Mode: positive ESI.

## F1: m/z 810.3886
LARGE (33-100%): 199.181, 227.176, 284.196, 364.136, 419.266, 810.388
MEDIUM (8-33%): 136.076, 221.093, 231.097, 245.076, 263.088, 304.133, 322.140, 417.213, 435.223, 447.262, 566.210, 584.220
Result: Low-mass fragments fit 136.076 C8H10NO+. Possible markers: 136.076 (tyrosine immonium). No confident formula. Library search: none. It comes off at 3.6 min.

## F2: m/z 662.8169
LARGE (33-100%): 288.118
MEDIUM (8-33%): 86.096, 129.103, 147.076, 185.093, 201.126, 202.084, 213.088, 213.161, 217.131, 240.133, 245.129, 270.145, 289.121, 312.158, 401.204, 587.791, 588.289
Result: Low-mass fragments fit 147.076 C5H11N2O3+, 129.103 C6H13N2O+. No confident formula. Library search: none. It comes off at 3.6 min.

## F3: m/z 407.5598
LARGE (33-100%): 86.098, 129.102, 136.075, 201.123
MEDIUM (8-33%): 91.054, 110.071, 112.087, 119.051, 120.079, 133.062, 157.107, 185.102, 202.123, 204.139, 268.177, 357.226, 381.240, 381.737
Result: Low-mass fragments fit 112.087 C5H10N3+, 110.071 C5H8N3+, 91.054 C7H7+. Possible markers: 110.071 (histidine immonium). No confident formula. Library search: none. It comes off at 3.6 min.

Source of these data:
Source given for the study: food metagenome
Mass spectrometer: maXis
Preparation in this study: Ethanol-water (19:1) extraction using FoodOmics protocol; sulfadimethoxine internal standard; C18 reverse-phase UHPLC; Bruker maXis Impact HD, ESI positive, MS and MS/MS.
Strain: Empire brand, raised without antibiotics
Method: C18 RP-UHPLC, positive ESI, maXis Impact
Extract: ethanol-water (19:1)
Material: ground meat
Dataset: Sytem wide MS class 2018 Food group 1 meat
